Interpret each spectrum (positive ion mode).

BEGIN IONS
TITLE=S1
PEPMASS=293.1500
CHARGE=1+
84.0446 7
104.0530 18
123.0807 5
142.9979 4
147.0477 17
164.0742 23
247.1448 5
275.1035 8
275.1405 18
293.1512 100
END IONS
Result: Ion formula probably C15H21N2O4+. Elutes at 184 s.

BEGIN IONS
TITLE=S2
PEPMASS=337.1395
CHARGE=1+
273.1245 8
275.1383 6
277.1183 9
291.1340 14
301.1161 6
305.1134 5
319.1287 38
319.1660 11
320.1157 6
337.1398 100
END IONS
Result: Ion formula probably C16H21N2O6+. Elutes at 199 s.
Fragment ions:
m/z 337.1398 precursor
m/z 319.1287 C16H19N2O5+ (loss of H2O)
m/z 305.1134 C15H17N2O5+ (loss of CH4O)
m/z 291.1340 C15H19N2O4+ (loss of CH2O2)
m/z 277.1183 C14H17N2O4+ (loss of C2H4O2)
m/z 273.1245 C15H17N2O3+ (loss of CH2O2 + H2O)
Ranked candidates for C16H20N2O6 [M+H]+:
Pyriferine C, COc1ccc(C)c(C(=O)C2(C)N=C(O)CCC(N)C(=O)O2)c1O, p=0.06
3,4-bis(4-isocyanatobutyl)hexa-2,4-dienedioic acid, O=C=NCCCCC(=CC(=O)O)C(=CC(=O)O)CCCCN=C=O, p=0.04
other, p=0.90

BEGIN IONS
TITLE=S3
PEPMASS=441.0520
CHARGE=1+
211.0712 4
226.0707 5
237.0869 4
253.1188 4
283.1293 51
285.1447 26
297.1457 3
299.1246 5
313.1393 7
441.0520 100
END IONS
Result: No confident match or formula. Elutes at 134 s.

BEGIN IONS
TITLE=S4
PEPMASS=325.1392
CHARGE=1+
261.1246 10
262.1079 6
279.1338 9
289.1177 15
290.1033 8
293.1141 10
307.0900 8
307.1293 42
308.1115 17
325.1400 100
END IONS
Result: C15H21N2O6+; most likely C15H20N2O6 as [M+H]+. No structure assigned. Elutes at 173 s.
Fragment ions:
m/z 325.1400 precursor
m/z 307.1293 C15H19N2O5+ (loss of H2O)
m/z 293.1141 C14H17N2O5+ (loss of CH4O)
m/z 290.1033 C15H16NO5+ (loss of H2O + NH3)
m/z 289.1177 C15H17N2O4+ (loss of 2 H2O)
m/z 279.1338 C14H19N2O4+ (loss of CH2O2)
m/z 262.1079 C14H16NO4+ (loss of CH5NO2)
m/z 261.1246 C14H17N2O3+ (loss of CH2O2 + H2O)

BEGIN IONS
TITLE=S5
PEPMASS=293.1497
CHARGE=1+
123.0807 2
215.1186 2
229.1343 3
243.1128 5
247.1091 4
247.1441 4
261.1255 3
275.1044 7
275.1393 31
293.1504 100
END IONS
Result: Tentatively Epiderstatin, CC1CC(C)C(O)=NC1=CC(=O)CC1CC(=O)N=C(O)C1 (C15H20N2O4, [M+H]+). Elutes at 195 s.
Fragment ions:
m/z 293.1504 precursor
m/z 275.1393 C15H19N2O3+ (loss of H2O)
m/z 247.1441 C14H19N2O2+ (loss of CH2O2)
m/z 243.1128 C14H15N2O2+ (loss of CH6O2)
m/z 229.1343 C14H17N2O+ (loss of CH2O2 + H2O)
m/z 215.1186 C13H15N2O+ (loss of C2H6O3)
m/z 123.0807 C8H11O+ (loss of C7H10N2O3)
Ranked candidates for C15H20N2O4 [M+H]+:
Epiderstatin, CC1CC(C)C(O)=NC1=CC(=O)CC1CC(=O)N=C(O)C1, p=0.52
CC1(C)CC(=N)C(=C(O)CC2CC(=O)NC(=O)C2)C(=O)C1, p=0.03
other, p=0.45

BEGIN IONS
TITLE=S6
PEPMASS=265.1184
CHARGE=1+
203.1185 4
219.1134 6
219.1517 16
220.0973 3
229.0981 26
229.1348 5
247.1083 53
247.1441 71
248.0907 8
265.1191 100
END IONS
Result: The ion is C13H17N2O4+. Elutes at 196 s.

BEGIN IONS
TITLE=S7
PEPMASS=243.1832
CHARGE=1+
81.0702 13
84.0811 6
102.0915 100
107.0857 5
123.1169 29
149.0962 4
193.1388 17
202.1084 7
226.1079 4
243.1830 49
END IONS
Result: Small ions: 123.1169 C9H15+, 107.0857 C8H11+, 102.0915 C5H12NO+, 84.0811 C5H10N+, 81.0702 C6H9+. Elutes at 185 s.

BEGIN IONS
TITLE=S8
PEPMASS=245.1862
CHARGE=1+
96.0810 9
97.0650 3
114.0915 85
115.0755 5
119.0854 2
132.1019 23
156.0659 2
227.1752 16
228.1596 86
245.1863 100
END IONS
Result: Likely N-(6-aminohexanoyl)-6-aminohexanoic acid, NCCCCCC(=O)NCCCCCC(=O)O (C12H24N2O3, [M+H]+). Likely class: Fatty Acyls. Elutes at 106 s.
Fragment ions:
m/z 245.1863 precursor
m/z 228.1596 C12H22NO3+ (loss of NH3)
m/z 227.1752 C12H23N2O2+ (loss of H2O)
m/z 132.1019 C6H14NO2+ (loss of C6H11NO)
m/z 115.0755 C6H11O2+ (loss of C6H14N2O)
m/z 114.0915 C6H12NO+ (loss of C6H13NO2)
m/z 96.0810 C6H10N+ (loss of C6H15NO3)
Ranked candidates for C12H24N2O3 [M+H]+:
N-(6-aminohexanoyl)-6-aminohexanoic acid, NCCCCCC(=O)NCCCCCC(=O)O, p=0.74
other, p=0.26

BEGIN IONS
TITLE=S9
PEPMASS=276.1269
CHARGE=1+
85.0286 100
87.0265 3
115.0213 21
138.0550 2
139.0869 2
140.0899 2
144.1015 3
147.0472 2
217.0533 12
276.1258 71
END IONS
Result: Ion formula probably C12H22NO4S+. Elutes at 114 s.
Fragment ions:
m/z 276.1258 precursor
m/z 217.0533 C9H13O4S+ (loss of C3H9N)
m/z 115.0213 C5H7OS+ (loss of C7H15NO3)
m/z 85.0286 C4H5O2+ (loss of C8H17NO2S)

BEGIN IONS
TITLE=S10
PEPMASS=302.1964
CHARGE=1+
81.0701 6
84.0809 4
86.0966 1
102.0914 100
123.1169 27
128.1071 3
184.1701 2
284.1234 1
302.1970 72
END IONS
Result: Tentatively CC1(C)CC(OC(=O)CCC(=O)O)CC(C)(C)N1CCO (C15H27NO5, [M+H]+). Elutes at 111 s.
Fragment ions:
m/z 302.1970 precursor
m/z 123.1169 C9H15+ (loss of C6H13NO5)
m/z 102.0914 C5H12NO+
m/z 84.0809 C5H10N+
m/z 81.0701 C6H9+
Ranked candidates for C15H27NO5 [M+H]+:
CC1(C)CC(OC(=O)CCC(=O)O)CC(C)(C)N1CCO, p=0.66
CC1(C)CC(O)CC(C)(C)N1CCOC(=O)CCC(=O)O, p=0.05
CCON1C(C)(C)CC(OC(=O)CCC(=O)O)CC1(C)C, p=0.04
CC(O)N1C(C)(C)CC(OC(=O)CCC(=O)O)CC1(C)C, p=0.03
other, p=0.22

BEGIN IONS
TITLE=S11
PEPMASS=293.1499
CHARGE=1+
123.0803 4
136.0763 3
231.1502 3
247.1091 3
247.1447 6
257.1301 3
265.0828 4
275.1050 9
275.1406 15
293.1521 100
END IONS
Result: Neutral losses: H2O to 275.1406, CH2O2 to 247.1447, C2H6O to 247.1091. Small ions: 136.0763 C8H10NO+, 123.0803 C8H11O+. Elutes at 177 s.

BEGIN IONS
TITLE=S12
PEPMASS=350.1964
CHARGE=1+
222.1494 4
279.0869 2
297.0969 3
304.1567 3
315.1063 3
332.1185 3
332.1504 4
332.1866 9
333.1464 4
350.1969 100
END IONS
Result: C19H28NO5+; most likely C19H27NO5 as [M+H]+. No structure assigned. Elutes at 203 s.
Fragment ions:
m/z 350.1969 precursor
m/z 332.1866 C19H26NO4+ (loss of H2O)
m/z 222.1494 C13H20NO2+ (loss of C6H8O3)

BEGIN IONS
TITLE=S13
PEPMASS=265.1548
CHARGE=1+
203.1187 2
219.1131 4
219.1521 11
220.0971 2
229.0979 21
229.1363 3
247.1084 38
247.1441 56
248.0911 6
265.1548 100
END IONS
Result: The ion is C14H21N2O3+. This scan alone may not settle the call. Elutes at 195 s.

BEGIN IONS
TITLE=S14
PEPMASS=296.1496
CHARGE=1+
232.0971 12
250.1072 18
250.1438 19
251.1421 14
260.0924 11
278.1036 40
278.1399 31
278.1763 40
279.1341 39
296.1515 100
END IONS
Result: Neutral losses: H2O to 278.1399, CH2O2 to 250.1438, C2H6O to 250.1072. Elutes at 225 s.

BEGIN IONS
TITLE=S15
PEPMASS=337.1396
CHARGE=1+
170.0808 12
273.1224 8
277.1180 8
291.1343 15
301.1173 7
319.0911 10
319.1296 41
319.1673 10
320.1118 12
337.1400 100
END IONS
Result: C16H21N2O6+; most likely C16H20N2O6 as [M+H]+. No structure assigned. Elutes at 190 s.
Fragment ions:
m/z 337.1400 precursor
m/z 319.1296 C16H19N2O5+ (loss of H2O)
m/z 291.1343 C15H19N2O4+ (loss of CH2O2)
m/z 277.1180 C14H17N2O4+ (loss of C2H4O2)
m/z 170.0808 C8H12NO3+ (loss of C8H9NO3)

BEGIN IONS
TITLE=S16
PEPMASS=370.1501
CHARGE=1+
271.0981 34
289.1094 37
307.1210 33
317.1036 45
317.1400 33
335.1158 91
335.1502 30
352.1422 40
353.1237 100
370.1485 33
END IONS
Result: The ion is C17H24NO8+. Elutes at 224 s.

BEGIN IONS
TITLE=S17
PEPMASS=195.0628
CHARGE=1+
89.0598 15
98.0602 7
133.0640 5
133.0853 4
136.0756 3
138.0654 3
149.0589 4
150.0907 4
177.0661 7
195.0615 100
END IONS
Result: C8H12NaO4+; most likely C8H12O4 as [M+Na]+. No structure assigned. Elutes at 166 s.

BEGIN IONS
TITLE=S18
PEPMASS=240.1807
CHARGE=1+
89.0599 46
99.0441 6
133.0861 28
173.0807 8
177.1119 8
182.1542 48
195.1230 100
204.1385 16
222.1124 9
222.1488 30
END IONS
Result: C10H26NO5+; most likely C10H22O5 as [M+NH4]+. No structure assigned. Likely class: Organooxygen compounds. This scan alone may not settle the call. Elutes at 112 s.
Fragment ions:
m/z 195.1230 C8H19O5+ (loss of C2H7N)
m/z 177.1119 C8H17O4+ (loss of C2H9NO)
m/z 99.0441 C5H7O2+ (loss of C5H19NO3)
m/z 89.0599 C4H9O2+ (loss of C6H17NO3)
Ranked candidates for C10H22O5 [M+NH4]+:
3,6,9,12-Tetraoxatetradecan-1-ol, CCOCCOCCOCCOCCO, p=0.39
other, p=0.61

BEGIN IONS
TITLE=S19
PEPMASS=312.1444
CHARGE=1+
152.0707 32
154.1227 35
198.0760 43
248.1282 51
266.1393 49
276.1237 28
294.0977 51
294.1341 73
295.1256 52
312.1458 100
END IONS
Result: C15H22NO6+; most likely C15H21NO6 as [M+H]+. No structure assigned. Elutes at 223 s.
Fragment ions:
m/z 312.1458 precursor
m/z 294.1341 C15H20NO5+ (loss of H2O)
m/z 276.1237 C15H18NO4+ (loss of 2 H2O)
m/z 266.1393 C14H20NO4+ (loss of CH2O2)
m/z 248.1282 C14H18NO3+ (loss of CH2O2 + H2O)
m/z 198.0760 C9H12NO4+ (loss of C6H10O2)
m/z 154.1227 C9H16NO+ (loss of C6H6O5)
m/z 152.0707 C8H10NO2+ (loss of C7H12O4)

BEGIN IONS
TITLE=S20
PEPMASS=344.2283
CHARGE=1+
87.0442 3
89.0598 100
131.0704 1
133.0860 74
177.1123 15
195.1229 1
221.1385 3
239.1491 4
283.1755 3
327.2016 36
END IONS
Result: Likely heptaethylene glycol, OCCOCCOCCOCCOCCOCCOCCO (C14H30O8, [M+NH4]+). Likely class: Organooxygen compounds. Elutes at 224 s.
Fragment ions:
m/z 327.2016 C14H31O8+ (loss of NH3)
m/z 177.1123 C8H17O4+ (loss of C6H17NO4)
m/z 133.0860 C6H13O3+
m/z 89.0598 C4H9O2+
Ranked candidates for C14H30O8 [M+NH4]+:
heptaethylene glycol, OCCOCCOCCOCCOCCOCCOCCO, p=0.82
other, p=0.18

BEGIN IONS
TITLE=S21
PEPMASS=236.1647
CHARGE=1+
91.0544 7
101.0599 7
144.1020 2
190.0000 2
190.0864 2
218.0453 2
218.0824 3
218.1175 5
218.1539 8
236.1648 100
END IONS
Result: C14H22NO2+; most likely C14H21NO2 as [M+H]+. No structure assigned. Elutes at 204 s.
Fragment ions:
m/z 236.1648 precursor
m/z 218.1539 C14H20NO+ (loss of H2O)
m/z 144.1020 C7H14NO2+ (loss of C7H8)
m/z 101.0599 C5H9O2+ (loss of C9H13N)
m/z 91.0544 C7H7+ (loss of C7H15NO2)
Ranked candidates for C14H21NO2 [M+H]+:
5-(3-phenylpropylamino)pentanoic acid, O=C(O)CCCCNCCCc1ccccc1, p=0.38
other, p=0.62

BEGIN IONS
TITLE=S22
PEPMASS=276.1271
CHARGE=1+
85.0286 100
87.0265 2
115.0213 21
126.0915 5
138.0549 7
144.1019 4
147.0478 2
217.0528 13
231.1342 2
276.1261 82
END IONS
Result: Ion formula probably C12H22NO4S+. Elutes at 109 s.
Fragment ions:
m/z 276.1261 precursor
m/z 217.0528 C9H13O4S+ (loss of C3H9N)
m/z 144.1019 C7H14NO2+ (loss of C5H8O2S)
m/z 138.0549 C7H8NO2+ (loss of C5H14O2S)
m/z 126.0915 C7H12NO+ (loss of C5H10O3S)
m/z 115.0213 C5H7OS+ (loss of C7H15NO3)
m/z 85.0286 C4H5O2+ (loss of C8H17NO2S)

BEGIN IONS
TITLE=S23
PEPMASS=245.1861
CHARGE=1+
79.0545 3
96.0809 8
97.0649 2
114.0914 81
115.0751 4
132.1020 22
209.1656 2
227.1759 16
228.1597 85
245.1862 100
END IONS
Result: Likely N-(6-aminohexanoyl)-6-aminohexanoic acid, NCCCCCC(=O)NCCCCCC(=O)O (C12H24N2O3, [M+H]+). Likely class: Fatty Acyls. Elutes at 112 s.
Fragment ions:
m/z 245.1862 precursor
m/z 228.1597 C12H22NO3+ (loss of NH3)
m/z 227.1759 C12H23N2O2+ (loss of H2O)
m/z 132.1020 C6H14NO2+ (loss of C6H11NO)
m/z 115.0751 C6H11O2+ (loss of C6H14N2O)
m/z 114.0914 C6H12NO+ (loss of C6H13NO2)
m/z 96.0809 C6H10N+ (loss of C6H15NO3)
Ranked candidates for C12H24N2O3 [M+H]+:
N-(6-aminohexanoyl)-6-aminohexanoic acid, NCCCCCC(=O)NCCCCCC(=O)O, p=0.74
other, p=0.26

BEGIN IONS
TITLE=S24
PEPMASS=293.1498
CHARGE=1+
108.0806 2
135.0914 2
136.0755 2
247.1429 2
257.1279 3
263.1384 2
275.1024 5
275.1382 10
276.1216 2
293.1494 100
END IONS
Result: The ion is C15H21N2O4+. Elutes at 164 s.

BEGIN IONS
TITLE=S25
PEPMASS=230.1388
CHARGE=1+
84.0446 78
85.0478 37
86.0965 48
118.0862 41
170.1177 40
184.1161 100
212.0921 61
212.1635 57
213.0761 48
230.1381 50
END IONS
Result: C11H20NO4+; most likely C11H19NO4 as [M+H]+. No structure assigned. Elutes at 174 s.
Fragment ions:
m/z 230.1381 precursor
m/z 170.1177 C9H16NO2+ (loss of C2H4O2)
m/z 118.0862 C5H12NO2+ (loss of C6H8O2)
m/z 86.0965 C5H12N+ (loss of C6H8O4)
m/z 84.0446 C4H6NO+ (loss of C7H14O3)

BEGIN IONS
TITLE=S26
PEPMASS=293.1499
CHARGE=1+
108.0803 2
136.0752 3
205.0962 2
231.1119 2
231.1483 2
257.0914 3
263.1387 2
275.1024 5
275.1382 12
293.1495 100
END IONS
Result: The ion is C15H21N2O4+. Elutes at 159 s.

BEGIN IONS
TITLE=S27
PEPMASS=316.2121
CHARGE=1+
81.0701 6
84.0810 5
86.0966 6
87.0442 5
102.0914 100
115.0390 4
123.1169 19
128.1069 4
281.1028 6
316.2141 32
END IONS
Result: C16H30NO5+; most likely C16H29NO5 as [M+H]+. No structure assigned. Elutes at 197 s.
Fragment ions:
m/z 316.2141 precursor
m/z 123.1169 C9H15+ (loss of C7H15NO5)
m/z 115.0390 C5H7O3+
m/z 102.0914 C5H12NO+
m/z 87.0442 C4H7O2+
m/z 86.0966 C5H12N+
m/z 84.0810 C5H10N+
m/z 81.0701 C6H9+

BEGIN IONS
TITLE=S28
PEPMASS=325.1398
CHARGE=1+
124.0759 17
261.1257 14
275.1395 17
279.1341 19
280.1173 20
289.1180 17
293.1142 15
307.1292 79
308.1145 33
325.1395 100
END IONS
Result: C15H21N2O6+; most likely C15H20N2O6 as [M+H]+. No structure assigned. Elutes at 206 s.
Fragment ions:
m/z 325.1395 precursor
m/z 307.1292 C15H19N2O5+ (loss of H2O)
m/z 293.1142 C14H17N2O5+ (loss of CH4O)
m/z 289.1180 C15H17N2O4+ (loss of 2 H2O)
m/z 280.1173 C14H18NO5+ (loss of CH3NO)
m/z 279.1341 C14H19N2O4+ (loss of CH2O2)
m/z 124.0759 C7H10NO+

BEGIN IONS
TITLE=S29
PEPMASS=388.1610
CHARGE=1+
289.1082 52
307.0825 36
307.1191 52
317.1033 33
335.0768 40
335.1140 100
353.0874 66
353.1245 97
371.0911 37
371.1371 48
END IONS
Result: C17H26NO9+; most likely C17H22O9 as [M+NH4]+. No structure assigned. Elutes at 207 s.

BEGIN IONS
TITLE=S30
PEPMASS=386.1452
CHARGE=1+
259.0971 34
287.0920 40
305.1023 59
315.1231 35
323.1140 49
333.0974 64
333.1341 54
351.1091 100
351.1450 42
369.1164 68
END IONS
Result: C17H24NO9+; most likely C17H20O9 as [M+NH4]+. No structure assigned. Elutes at 221 s.

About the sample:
Source given for the study: environmental samples
Sample metadata: material: algae extract 45% in marine DOM; extract: PPL solid-phase extraction; method: laboratory 1
Title: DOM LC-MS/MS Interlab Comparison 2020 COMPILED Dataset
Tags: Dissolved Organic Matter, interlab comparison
